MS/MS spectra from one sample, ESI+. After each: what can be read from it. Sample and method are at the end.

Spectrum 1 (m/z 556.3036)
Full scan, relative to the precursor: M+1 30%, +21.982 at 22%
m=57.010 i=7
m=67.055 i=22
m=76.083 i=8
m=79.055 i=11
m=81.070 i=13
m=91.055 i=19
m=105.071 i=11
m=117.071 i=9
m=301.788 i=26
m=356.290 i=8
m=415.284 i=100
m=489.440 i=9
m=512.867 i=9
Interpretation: Best ion formula, uncertain: C28H47NO8P+. Retention time: 1.4 min. Energy setting: 40.

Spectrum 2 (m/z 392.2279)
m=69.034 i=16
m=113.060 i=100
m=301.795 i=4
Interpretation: [M+NH4]+ of C18H30O8; a weak lead is C=C(C)C(=O)OCCOCCOCCOCCOCCOC(=O)C(=C)C or something close to it. Estimated probability 0.52. The spectrum may be mixed. Retention time: 1.4 min. Energy setting: 40.
Peaks:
- m/z 69.034 C4H5O+
- m/z 113.060 C6H9O2+
Candidates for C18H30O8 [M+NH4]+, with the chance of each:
- C=C(C)C(=O)OCCOCCOCCOCCOCCOC(=O)C(=C)C 0.37
- none of these 0.63

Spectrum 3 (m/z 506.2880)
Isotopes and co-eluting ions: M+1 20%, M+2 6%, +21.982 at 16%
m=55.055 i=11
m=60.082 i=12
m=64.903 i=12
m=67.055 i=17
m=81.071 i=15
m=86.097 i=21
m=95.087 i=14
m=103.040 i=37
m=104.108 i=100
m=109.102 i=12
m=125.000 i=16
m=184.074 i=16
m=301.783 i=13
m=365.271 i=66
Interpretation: Best ion formula, uncertain: C24H45NO8P+. Estimated probability 0.53. Retention time: 1.4 min. Energy setting: 40.
Peaks:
- m/z 55.055 C4H7+
- m/z 60.082 C3H10N+
- m/z 67.055 C5H7+
- m/z 81.071 C6H9+
- m/z 86.097 C5H12N+
- m/z 95.087 C7H11+
- m/z 103.040 C4H7O3+
- m/z 104.108 C5H14NO+
- m/z 109.102 C8H13+
- m/z 125.000 C2H6O4P+
- m/z 184.074 C5H15NO4P+
- m/z 365.271 C22H37O4+

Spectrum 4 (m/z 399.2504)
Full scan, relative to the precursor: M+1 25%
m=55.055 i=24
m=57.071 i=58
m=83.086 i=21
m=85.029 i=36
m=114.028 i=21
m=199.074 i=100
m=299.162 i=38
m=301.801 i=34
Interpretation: Likely Tri(butoxyethyl)phosphate, CCCCOCCOP(=O)(OCCOCCCC)OCCOCCCC (C18H39O7P, [M+H]+). Class: Organic phosphoric acids and derivatives. Estimated probability 0.90. Retention time: 1.3 min. Energy setting: 40.
Peaks:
- m/z 55.055 C4H7+
- m/z 57.071 C4H9+ (piece *CCCC)
- m/z 83.086 C6H11+
- m/z 85.029 C4H5O2+
- m/z 199.074 C6H16O5P+
Candidates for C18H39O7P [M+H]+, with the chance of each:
- Tri(butoxyethyl)phosphate, CCCCOCCOP(=O)(OCCOCCCC)OCCOCCCC 0.90
- none of these 0.10

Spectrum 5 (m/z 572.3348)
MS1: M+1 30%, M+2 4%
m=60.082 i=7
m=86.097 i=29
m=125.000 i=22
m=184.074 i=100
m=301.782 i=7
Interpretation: Best ion formula, uncertain: C29H51NO8P+. Retention time: 1.3 min. Energy setting: 40.
Peaks:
- m/z 60.082 C3H10N+
- m/z 86.097 C5H12N+
- m/z 125.000 C2H6O4P+
- m/z 184.074 C5H15NO4P+

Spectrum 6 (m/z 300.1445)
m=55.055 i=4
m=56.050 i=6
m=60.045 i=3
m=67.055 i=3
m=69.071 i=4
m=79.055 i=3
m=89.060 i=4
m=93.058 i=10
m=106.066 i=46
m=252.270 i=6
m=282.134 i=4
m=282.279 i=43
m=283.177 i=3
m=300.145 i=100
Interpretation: Best ion formula, uncertain: C14H22NO6+. The call may need more than this one scan. Estimated probability 0.83. The spectrum may be mixed. Retention time: 1.3 min. Energy setting: 40.
Peaks:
- m/z 55.055 C4H7+
- m/z 56.050 C3H6N+
- m/z 60.045 C2H6NO+
- m/z 67.055 C5H7+
- m/z 69.071 C5H9+
- m/z 79.055 C6H7+
- m/z 89.060 C4H9O2+
- m/z 93.058 C6H7N+•
- m/z 106.066 C7H8N+
- m/z 282.134 C14H20NO5+
- m/z 300.145 C14H22NO6+ (precursor)

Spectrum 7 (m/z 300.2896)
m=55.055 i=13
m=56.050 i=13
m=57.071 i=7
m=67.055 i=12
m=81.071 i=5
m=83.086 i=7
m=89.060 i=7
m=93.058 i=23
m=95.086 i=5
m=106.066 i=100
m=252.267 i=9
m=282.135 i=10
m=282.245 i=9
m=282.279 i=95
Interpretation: Ion C18H38NO2+, likely [M+H]+ of C18H37NO2; structure open. The spectrum may be mixed. Retention time: 1.3 min. Energy setting: 40.

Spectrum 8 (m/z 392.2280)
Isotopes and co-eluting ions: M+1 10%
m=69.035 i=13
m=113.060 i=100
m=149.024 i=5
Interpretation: [M+NH4]+ of C18H30O8; a weak lead is C=C(C)C(=O)OCCOCCOCCOCCOCCOC(=O)C(=C)C or something close to it. Estimated probability 0.52. Retention time: 1.2 min. Energy setting: 40.
Peaks:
- m/z 69.035 C4H5O+
- m/z 113.060 C6H9O2+
- m/z 149.024 C8H5O3+
Candidates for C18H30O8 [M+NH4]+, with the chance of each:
- C=C(C)C(=O)OCCOCCOCCOCCOCCOC(=O)C(=C)C 0.37
- none of these 0.63

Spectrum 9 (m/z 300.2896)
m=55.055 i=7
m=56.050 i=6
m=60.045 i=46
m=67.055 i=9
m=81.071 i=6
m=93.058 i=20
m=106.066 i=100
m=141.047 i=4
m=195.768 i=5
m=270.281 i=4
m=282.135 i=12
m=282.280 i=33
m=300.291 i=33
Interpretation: Ion C18H38NO2+, likely [M+H]+ of C18H37NO2; structure open. The spectrum may be mixed. Retention time: 1.2 min. Energy setting: 40.

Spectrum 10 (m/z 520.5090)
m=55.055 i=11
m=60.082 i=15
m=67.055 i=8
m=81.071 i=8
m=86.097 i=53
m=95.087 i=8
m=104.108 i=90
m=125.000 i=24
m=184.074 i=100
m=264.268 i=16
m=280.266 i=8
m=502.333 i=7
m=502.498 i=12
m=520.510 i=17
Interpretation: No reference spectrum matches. No confident formula. Low-mass fragments fit 104.108 C5H14NO+, 95.087 C7H11+, 86.097 C5H12N+. Commonly read as 104.108 (choline), though other structures fit. The spectrum may be mixed. Retention time: 1.4 min. Energy setting: 40.

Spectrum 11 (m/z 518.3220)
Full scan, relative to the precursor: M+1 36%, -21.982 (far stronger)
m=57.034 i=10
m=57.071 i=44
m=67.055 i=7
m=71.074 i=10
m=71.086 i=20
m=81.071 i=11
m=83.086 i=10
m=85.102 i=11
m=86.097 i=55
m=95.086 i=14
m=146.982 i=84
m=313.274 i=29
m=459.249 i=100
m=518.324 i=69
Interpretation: Likely the lipid LPC 16:0 (C24H50NO7P, [M+Na]+). Estimated probability 0.73. Retention time: 1.4 min. Energy setting: 40.
Peaks:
- m/z 57.034 C3H5O+
- m/z 57.071 C4H9+
- m/z 67.055 C5H7+
- m/z 71.086 C5H11+
- m/z 81.071 C6H9+
- m/z 83.086 C6H11+
- m/z 85.102 C6H13+
- m/z 86.097 C5H12N+
- m/z 95.086 C7H11+
- m/z 146.982 C2H5NaO4P+
- m/z 518.324 C24H50NNaO7P+ (precursor)

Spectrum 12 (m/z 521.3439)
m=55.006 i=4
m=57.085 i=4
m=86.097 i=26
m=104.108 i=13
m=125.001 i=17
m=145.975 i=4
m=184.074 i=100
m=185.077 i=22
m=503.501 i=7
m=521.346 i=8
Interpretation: Likely the lipid LPC 18:2 (C26H51NO7P, [M]+). What was isolated is the M+1 isotope of that ion. Estimated probability 0.78. Retention time: 1.2 min. Energy setting: 40.

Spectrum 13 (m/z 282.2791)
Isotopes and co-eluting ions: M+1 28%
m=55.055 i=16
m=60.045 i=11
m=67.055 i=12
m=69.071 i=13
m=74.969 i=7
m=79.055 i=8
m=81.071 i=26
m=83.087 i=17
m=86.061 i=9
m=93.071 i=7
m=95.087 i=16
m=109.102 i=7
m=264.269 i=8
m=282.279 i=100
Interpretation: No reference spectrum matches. No confident formula. Losses from the precursor: H2O to 264.269. Low-mass fragments fit 109.102 C8H13+, 95.087 C7H11+, 86.061 C4H8NO+, 83.087 C6H11+. Retention time: 1.2 min. Energy setting: 40.

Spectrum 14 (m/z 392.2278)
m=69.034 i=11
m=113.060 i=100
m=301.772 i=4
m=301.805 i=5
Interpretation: [M+NH4]+ of C18H30O8; a weak lead is C=C(C)C(=O)OCCOCCOCCOCCOCCOC(=O)C(=C)C or something close to it. Estimated probability 0.52. The spectrum may be mixed. Retention time: 1.1 min. Energy setting: 40.
Peaks:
- m/z 69.034 C4H5O+
- m/z 113.060 C6H9O2+
Candidates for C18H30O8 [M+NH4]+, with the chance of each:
- C=C(C)C(=O)OCCOCCOCCOCCOCCOC(=O)C(=C)C 0.37
- none of these 0.63

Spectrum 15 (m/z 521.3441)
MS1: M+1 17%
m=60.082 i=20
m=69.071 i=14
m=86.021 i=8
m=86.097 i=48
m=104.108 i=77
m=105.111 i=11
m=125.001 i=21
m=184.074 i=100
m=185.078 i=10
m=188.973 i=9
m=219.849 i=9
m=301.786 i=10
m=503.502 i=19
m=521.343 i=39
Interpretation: Best ion formula, uncertain: C26H51NO7P+. What was isolated is the M+1 isotope of that ion. Estimated probability 0.78. Retention time: 1.4 min. Energy setting: 40.

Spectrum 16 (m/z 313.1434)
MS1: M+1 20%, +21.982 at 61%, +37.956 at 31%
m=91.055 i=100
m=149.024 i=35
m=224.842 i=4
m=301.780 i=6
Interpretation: Likely Benzyl butyl phthalate, CCCCOC(=O)c1ccccc1C(=O)OCc1ccccc1 or a close isomer (C19H20O4, [M+H]+). Class: Benzene and substituted derivatives. Estimated probability 0.80. Retention time: 1.2 min. Energy setting: 40.
Peaks:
- m/z 91.055 C7H7+
- m/z 149.024 C8H5O3+
Candidates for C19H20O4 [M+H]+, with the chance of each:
- Benzyl butyl phthalate, CCCCOC(=O)c1ccccc1C(=O)OCc1ccccc1 0.80
- none of these 0.20

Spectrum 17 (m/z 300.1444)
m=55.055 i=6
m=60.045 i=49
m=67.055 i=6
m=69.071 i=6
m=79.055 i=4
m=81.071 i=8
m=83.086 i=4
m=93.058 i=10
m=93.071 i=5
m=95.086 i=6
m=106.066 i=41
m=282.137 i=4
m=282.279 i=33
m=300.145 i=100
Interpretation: Ion C14H22NO6+, likely [M+H]+ of C14H21NO6; structure open. The call may need more than this one scan. Estimated probability 0.70. The spectrum may be mixed. Retention time: 1.2 min. Energy setting: 40.
Peaks:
- m/z 55.055 C4H7+
- m/z 60.045 C2H6NO+
- m/z 67.055 C5H7+
- m/z 69.071 C5H9+
- m/z 79.055 C6H7+
- m/z 81.071 C6H9+
- m/z 83.086 C6H11+
- m/z 93.058 C6H7N+•
- m/z 93.071 C7H9+
- m/z 95.086 C7H11+
- m/z 106.066 C7H8N+
- m/z 300.145 C14H22NO6+ (precursor)
Candidates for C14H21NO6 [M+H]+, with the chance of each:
- OCC1OC(O)(CNCCc2ccc(O)cc2)C(O)C1O (in silico) 0.05
- O=C(CNCCc1ccc(O)cc1)C(O)C(O)C(O)CO (in silico) 0.05
- none of these 0.90

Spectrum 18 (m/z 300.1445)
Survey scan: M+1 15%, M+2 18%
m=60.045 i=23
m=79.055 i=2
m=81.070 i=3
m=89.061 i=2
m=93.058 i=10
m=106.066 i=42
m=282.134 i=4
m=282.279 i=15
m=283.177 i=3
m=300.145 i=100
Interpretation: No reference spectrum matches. No confident formula. Low-mass fragments fit 106.066 C7H8N+, 81.070 C6H9+, 79.055 C6H7+, 60.045 C2H6NO+. Retention time: 1.2 min. Energy setting: 40.

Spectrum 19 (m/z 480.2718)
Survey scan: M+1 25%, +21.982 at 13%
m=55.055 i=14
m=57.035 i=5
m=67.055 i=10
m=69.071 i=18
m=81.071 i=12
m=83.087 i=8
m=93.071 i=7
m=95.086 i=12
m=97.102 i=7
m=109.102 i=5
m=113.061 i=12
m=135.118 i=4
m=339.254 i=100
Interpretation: Composition C22H43NO8P+; not identified further. Retention time: 1.2 min. Energy setting: 40.

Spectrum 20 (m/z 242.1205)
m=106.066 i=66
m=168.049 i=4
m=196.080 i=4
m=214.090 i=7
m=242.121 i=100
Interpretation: Ion C12H20NO2S+, likely [M+H]+ of C12H19NO2S; structure open. A better scan would help confirm this. Estimated probability 0.90. Retention time: 1.4 min. Energy setting: 40.
Peaks:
- m/z 106.066 C7H8N+
- m/z 168.049 C8H10NOS+
- m/z 196.080 C10H14NOS+
- m/z 242.121 C12H20NO2S+ (precursor)

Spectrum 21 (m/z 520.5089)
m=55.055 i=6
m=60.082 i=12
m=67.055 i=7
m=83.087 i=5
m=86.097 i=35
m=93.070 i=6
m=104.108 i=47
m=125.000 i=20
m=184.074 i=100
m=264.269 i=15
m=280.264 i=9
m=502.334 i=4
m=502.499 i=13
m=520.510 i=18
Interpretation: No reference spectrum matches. No confident formula. Low-mass fragments fit 104.108 C5H14NO+, 93.070 C7H9+, 86.097 C5H12N+. Commonly read as 104.108 (choline), though other structures fit. The spectrum may be mixed. Retention time: 1.3 min. Energy setting: 40.

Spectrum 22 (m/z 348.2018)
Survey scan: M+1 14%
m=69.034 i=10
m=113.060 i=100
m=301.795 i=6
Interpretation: Ion C16H30NO7+, likely [M+NH4]+ of C16H26O7; structure open. Class: Carboxylic acids and derivatives. Estimated probability 0.72. Retention time: 1.4 min. Energy setting: 40.
Peaks:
- m/z 69.034 C4H5O+
- m/z 113.060 C6H9O2+
Candidates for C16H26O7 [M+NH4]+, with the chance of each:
- Tetraethylene glycol dimethacrylate, C=C(C)C(=O)OCCOCCOCCOCCOC(=O)C(=C)C 0.50
- none of these 0.50

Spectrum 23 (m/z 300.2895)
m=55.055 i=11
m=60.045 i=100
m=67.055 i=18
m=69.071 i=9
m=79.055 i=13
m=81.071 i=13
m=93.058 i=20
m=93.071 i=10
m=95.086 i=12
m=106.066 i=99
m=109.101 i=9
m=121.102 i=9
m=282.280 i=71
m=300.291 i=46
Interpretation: Ion C18H38NO2+, likely [M+H]+ of C18H37NO2; structure open. The spectrum may be mixed. Retention time: 1.1 min. Energy setting: 40.

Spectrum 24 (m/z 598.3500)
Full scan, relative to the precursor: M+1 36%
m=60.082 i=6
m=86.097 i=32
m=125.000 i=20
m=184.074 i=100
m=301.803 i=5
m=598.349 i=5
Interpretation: Best ion formula, uncertain: C31H53NO8P+. Class: Glycerophospholipids. Estimated probability 0.75. Retention time: 1.4 min. Energy setting: 40.
Peaks:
- m/z 60.082 C3H10N+
- m/z 86.097 C5H12N+
- m/z 125.000 C2H6O4P+
- m/z 184.074 C5H15NO4P+
- m/z 598.349 C31H53NO8P+ (precursor)

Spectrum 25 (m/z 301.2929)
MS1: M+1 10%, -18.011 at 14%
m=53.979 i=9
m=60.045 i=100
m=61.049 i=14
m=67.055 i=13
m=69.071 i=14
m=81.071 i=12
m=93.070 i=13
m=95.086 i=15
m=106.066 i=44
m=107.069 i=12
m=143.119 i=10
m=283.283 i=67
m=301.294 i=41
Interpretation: Ion C18H38NO2+, likely [M+H]+ of C18H37NO2; structure open. What was isolated is the M+1 isotope of that ion. Estimated probability 0.86. Retention time: 1.2 min. Energy setting: 40.

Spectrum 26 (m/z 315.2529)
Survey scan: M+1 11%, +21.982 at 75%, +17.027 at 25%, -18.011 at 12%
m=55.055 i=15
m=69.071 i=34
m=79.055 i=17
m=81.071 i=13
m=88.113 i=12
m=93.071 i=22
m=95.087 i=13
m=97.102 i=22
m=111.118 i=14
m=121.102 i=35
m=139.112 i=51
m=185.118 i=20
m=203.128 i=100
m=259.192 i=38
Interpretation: Tentatively Dibutyl sebacate, CCCCOC(=O)CCCCCCCCC(=O)OCCCC (C18H34O4, [M+H]+). Class: Fatty Acyls. Estimated probability 0.68. Retention time: 1.3 min. Energy setting: 40.
Peaks:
- m/z 55.055 C4H7+
- m/z 69.071 C5H9+
- m/z 79.055 C6H7+
- m/z 81.071 C6H9+
- m/z 93.071 C7H9+
- m/z 95.087 C7H11+
- m/z 97.102 C7H13+
- m/z 111.118 C8H15+
- m/z 121.102 C9H13+
- m/z 139.112 C9H15O+
- m/z 185.118 C10H17O3+
- m/z 259.192 C14H27O4+
Candidates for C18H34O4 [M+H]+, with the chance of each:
- Dibutyl sebacate, CCCCOC(=O)CCCCCCCCC(=O)OCCCC 0.68
- 1-O-butyl 10-O-(2-methylpropyl) decanedioate, CCCCOC(=O)CCCCCCCCC(=O)OCC(C)C 0.04
- none of these 0.28

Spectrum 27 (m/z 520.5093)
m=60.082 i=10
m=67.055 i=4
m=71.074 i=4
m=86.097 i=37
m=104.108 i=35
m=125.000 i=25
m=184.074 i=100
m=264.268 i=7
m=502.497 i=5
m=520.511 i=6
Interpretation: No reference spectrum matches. No confident formula. Low-mass fragments fit 104.108 C5H14NO+, 86.097 C5H12N+, 60.082 C3H10N+. Commonly read as 104.108 (choline), though other structures fit. The spectrum may be mixed. Retention time: 1.2 min. Energy setting: 40.

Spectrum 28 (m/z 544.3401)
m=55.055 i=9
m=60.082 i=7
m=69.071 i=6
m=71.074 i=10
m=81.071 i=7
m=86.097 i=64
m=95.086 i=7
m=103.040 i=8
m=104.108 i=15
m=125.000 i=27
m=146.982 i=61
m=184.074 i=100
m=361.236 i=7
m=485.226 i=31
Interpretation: Best ion formula, uncertain: C26H52NNaO7P+. Class: Glycerophospholipids. Estimated probability 0.81. The spectrum may be mixed. Retention time: 1.2 min. Energy setting: 40.
Peaks:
- m/z 55.055 C4H7+
- m/z 60.082 C3H10N+
- m/z 69.071 C5H9+
- m/z 81.071 C6H9+
- m/z 86.097 C5H12N+
- m/z 95.086 C7H11+
- m/z 103.040 C4H7O3+
- m/z 104.108 C5H14NO+
- m/z 146.982 C2H5NaO4P+

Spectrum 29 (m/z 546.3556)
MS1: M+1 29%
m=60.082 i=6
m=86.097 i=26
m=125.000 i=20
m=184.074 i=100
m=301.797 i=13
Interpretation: Ion C28H53NO7P+, likely [M+H]+ of C28H52NO7P; structure open. Class: Glycerophospholipids. Estimated probability 0.74. Retention time: 1.4 min. Energy setting: 40.
Peaks:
- m/z 60.082 C3H10N+
- m/z 86.097 C5H12N+
- m/z 125.000 C2H6O4P+
- m/z 184.074 C5H15NO4P+

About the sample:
Organism or sample type: Homo sapiens; Rickettsia parkeri
Instrument: Thermo Q Exactive HF hybrid Orbitrap
Sample: material: A549 cells; strain: A549; time: 4 days; treatment: Rickettsia parkeri infection
Project: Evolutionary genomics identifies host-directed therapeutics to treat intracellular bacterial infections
